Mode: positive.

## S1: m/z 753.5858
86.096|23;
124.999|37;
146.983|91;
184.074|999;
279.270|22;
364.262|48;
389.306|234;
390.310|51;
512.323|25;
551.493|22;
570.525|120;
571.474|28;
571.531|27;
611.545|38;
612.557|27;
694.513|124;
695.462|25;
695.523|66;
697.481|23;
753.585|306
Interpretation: Best ion formula, uncertain: C41H83N2NaO6P+. Another ion of the same compound would help confirm this. RT = 528 s.
Peaks:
- 146.983 C2H5NaO4P+
- 694.513 C38H74NNaO6P+
- 753.585 C41H83N2NaO6P+ precursor

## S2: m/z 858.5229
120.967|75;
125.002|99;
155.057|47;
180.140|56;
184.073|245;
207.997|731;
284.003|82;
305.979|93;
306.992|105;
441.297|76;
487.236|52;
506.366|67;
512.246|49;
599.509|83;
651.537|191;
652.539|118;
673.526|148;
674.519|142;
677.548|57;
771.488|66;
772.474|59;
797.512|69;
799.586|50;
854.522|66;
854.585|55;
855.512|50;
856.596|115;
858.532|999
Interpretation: Likely the lipid PS 40:6 (C46H78NO10P, [M+Na]+). RT = 588 s

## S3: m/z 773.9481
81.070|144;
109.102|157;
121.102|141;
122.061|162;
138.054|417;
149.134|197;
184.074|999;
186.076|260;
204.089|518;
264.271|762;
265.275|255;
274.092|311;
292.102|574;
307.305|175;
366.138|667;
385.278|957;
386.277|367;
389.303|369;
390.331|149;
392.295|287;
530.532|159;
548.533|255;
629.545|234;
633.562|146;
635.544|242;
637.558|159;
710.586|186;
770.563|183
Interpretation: Small ions: 122.061 C7H8NO+, 121.102 C9H13+, 109.102 C8H13+, 81.070 C6H9+. RT = 556 s

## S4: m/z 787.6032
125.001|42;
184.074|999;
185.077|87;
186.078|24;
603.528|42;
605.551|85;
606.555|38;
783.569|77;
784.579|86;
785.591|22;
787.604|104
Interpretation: Best ion formula, uncertain: C44H85NO8P+. Likely class: Glycerophospholipids. The selected precursor is its M+1 isotope peak. RT = 515 s

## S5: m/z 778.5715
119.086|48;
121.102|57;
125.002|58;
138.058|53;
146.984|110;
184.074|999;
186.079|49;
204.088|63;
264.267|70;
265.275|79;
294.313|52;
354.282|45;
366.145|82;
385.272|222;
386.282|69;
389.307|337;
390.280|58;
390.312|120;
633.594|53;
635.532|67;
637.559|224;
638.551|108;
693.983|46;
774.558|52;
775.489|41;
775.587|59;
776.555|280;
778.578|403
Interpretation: Best ion formula, uncertain: C45H81NO7P+. Likely class: Glycerophospholipids. RT = 560 s.
Peaks:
- 119.086 C9H11+
- 121.102 C9H13+
- 146.984 C4H4O4P+
- 264.267 C18H34N+
- 366.145 C18H25NO5P+
- 389.307 C25H41O3+
- 637.559 C43H73O3+
- 778.578 C45H81NO7P+ precursor

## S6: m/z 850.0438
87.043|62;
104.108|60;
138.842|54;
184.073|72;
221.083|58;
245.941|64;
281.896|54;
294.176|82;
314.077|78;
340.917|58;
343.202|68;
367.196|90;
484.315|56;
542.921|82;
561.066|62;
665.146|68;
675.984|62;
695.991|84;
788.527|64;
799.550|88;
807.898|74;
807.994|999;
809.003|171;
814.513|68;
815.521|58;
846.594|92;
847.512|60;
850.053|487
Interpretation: Neutral losses: C3H6 to 807.994. Small ions: 104.108 C5H14NO+, 87.043 C4H7O2+. RT = 426 s

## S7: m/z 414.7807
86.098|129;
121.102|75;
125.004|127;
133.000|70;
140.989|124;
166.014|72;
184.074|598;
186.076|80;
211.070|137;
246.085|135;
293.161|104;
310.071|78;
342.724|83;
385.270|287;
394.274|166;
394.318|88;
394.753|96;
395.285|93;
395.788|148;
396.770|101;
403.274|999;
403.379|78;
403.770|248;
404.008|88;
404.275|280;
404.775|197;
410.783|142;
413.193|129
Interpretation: Neutral losses: H2O to 396.770. Small ions: 121.102 C9H13+. RT = 565 s

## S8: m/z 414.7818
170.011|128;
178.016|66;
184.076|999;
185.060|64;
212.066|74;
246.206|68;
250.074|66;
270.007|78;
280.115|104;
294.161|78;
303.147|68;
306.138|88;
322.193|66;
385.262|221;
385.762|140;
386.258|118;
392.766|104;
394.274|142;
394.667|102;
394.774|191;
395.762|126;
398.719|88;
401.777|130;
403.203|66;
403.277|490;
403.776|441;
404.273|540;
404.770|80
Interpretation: Neutral losses: HF to 394.774. RT = 533 s

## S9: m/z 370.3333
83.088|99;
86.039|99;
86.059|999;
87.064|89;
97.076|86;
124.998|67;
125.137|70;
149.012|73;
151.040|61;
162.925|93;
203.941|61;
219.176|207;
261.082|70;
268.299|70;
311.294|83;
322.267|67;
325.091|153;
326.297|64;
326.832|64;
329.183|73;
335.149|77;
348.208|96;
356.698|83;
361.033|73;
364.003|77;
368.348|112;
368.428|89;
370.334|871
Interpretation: Best ion formula, uncertain: C22H44NO3+. RT = 424 s.
Peaks:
- 86.059 C4H8NO+
- 268.299 C18H38N+
- 311.294 C20H39O2+
- 370.334 C22H44NO3+ precursor

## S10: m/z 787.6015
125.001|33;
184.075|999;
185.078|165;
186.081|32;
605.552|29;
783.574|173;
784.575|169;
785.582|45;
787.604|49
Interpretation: Best ion formula, uncertain: C44H85NO8P+. The selected precursor is its M+1 isotope peak. RT = 461 s

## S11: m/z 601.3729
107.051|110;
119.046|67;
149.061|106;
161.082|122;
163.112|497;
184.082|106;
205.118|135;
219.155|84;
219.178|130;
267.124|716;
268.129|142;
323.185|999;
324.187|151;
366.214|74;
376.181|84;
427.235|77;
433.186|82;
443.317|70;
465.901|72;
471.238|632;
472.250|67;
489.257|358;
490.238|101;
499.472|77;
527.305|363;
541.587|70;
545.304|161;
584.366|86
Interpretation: Best ion formula, uncertain: C35H53O8+. RT = 423 s.
Structure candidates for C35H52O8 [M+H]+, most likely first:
- CC(C)(C)c1cc(CCC(=O)OCC(CO)(CO)COC(=O)CCc2cc(C(C)(C)C)c(O)c(C(C)(C)C)c2)ccc1O (in silico) 0.13
- something else 0.87
Peaks:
- 149.061 C9H9O2+
- 161.082 C7H13O4+
- 163.112 C11H15O+
- 267.124 C14H19O5+
- 323.185 C18H27O5+
- 427.235 C22H35O8+
- 433.186 C23H29O8+
- 443.317 C28H43O4+
- 471.238 C27H35O7+

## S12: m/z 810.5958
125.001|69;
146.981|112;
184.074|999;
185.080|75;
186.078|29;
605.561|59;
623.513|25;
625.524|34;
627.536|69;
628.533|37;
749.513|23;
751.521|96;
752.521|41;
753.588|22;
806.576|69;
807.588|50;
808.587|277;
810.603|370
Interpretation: Ion C46H85NO8P+, likely [M+H]+ of C46H84NO8P; structure open. Likely class: Glycerophospholipids. RT = 579 s.
Peaks:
- 627.536 C41H71O4+
- 752.521 C42H75NO8P+
- 810.603 C46H85NO8P+ precursor

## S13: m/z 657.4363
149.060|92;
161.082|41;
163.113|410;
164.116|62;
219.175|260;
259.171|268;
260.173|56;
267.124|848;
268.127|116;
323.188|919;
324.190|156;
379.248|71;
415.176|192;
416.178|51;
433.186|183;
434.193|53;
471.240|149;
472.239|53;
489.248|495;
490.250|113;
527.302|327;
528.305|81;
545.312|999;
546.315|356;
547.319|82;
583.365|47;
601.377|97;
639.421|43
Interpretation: Tentatively CC(C)(C)c1cc(CCC(=O)OCC(CO)(CO)COC(=O)CCc2cc(C(C)(C)C)c(O)c(C(C)(C)C)c2)cc(C(C)(C)C)c1O or a related isomer (C39H60O8, [M+H]+). Likely class: Benzene and substituted derivatives. RT = 421 s.
Structure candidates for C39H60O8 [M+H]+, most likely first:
- CC(C)(C)c1cc(CCC(=O)OCC(CO)(CO)COC(=O)CCc2cc(C(C)(C)C)c(O)c(C(C)(C)C)c2)cc(C(C)(C)C)c1O 0.36
- CC(C)(C)c1cc(CCC(=O)OCC(C)(COC(=O)CCc2cc(C(C)(C)C)c(O)c(C(C)(C)C)c2)C(O)O)cc(C(C)(C)C)c1O 0.04
- something else 0.60
Peaks:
- 149.060 C9H9O2+
- 219.175 C15H23O+
- 259.171 C17H23O2+
- 267.124 C14H19O5+
- 323.188 C18H27O5+
- 379.248 C22H35O5+
- 415.176 C23H27O7+
- 433.186 C23H29O8+
- 471.240 C27H35O7+
- 489.248 C27H37O8+
- 527.302 C31H43O7+
- 545.312 C31H45O8+
- 583.365 C35H51O7+
- 601.377 C35H53O8+
- 639.421 C39H59O7+

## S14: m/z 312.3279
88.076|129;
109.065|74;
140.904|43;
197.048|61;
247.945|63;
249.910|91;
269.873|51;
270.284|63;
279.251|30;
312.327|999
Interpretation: Best ion formula, uncertain: C20H42NO+. This scan alone may not settle the call. RT = 502 s

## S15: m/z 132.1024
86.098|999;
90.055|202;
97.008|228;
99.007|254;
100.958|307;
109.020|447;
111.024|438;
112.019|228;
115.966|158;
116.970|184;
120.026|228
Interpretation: Ion C6H14NO2+, likely [M+H]+ of C6H13NO2; structure open. RT = 561 s

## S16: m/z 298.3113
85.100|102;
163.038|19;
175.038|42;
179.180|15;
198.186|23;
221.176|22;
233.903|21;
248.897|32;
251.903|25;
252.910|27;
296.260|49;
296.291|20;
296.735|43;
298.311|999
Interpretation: Ion C19H40NO+, likely [M+H]+ of C19H39NO; structure open. RT = 523 s

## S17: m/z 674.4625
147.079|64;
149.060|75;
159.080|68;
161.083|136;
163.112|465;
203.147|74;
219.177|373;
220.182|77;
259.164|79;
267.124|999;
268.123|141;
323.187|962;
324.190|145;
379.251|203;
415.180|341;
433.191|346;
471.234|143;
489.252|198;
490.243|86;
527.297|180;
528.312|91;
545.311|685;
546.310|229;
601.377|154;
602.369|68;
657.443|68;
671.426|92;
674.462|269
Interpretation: Best ion formula, uncertain: C39H64NO8+. Likely class: Benzene and substituted derivatives. RT = 423 s.
Peaks:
- 149.060 C9H9O2+
- 159.080 C11H11O+
- 161.083 C10H11NO+•
- 163.112 C11H15O+
- 267.124 C14H19O5+
- 268.123 C21H16+•
- 323.187 C18H27O5+
- 490.243 C26H36NO8+
- 545.311 C31H45O8+
- 546.310 C30H44NO8+
- 601.377 C35H53O8+
- 602.369 C34H52NO8+
- 674.462 C39H64NO8+ precursor

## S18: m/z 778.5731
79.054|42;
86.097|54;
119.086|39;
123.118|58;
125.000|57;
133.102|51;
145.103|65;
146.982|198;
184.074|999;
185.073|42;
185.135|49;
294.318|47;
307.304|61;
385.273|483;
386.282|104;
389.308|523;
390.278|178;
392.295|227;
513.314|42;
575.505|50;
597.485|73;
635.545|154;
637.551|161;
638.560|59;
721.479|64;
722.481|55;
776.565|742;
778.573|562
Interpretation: Neutral losses: C2H8NO4P to 637.551. Small ions: 123.118 C9H15+, 86.097 C5H12N+. RT = 525 s

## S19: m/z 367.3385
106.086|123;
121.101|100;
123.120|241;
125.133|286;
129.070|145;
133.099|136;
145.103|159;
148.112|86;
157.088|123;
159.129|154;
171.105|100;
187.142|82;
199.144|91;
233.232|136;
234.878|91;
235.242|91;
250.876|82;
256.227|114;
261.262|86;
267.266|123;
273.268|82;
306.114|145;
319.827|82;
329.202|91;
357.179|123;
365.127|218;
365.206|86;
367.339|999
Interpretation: Small ions: 148.112 C10H14N+, 129.070 C10H9+, 125.133 C9H17+, 121.101 C9H13+, 106.086 C4H12NO2+. RT = 475 s

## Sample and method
Species: Mus musculus
Acquired on: Bruker impact HD (Q-TOF)
Preparation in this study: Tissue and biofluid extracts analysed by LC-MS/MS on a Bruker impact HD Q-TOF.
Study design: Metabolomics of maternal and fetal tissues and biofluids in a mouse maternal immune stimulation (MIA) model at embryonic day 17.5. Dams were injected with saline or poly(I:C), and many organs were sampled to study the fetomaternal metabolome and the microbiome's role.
This injection: material: maternal brain; time: embryonic day 17.5; treatment: poly(I:C) (maternal immune stimulation)
Data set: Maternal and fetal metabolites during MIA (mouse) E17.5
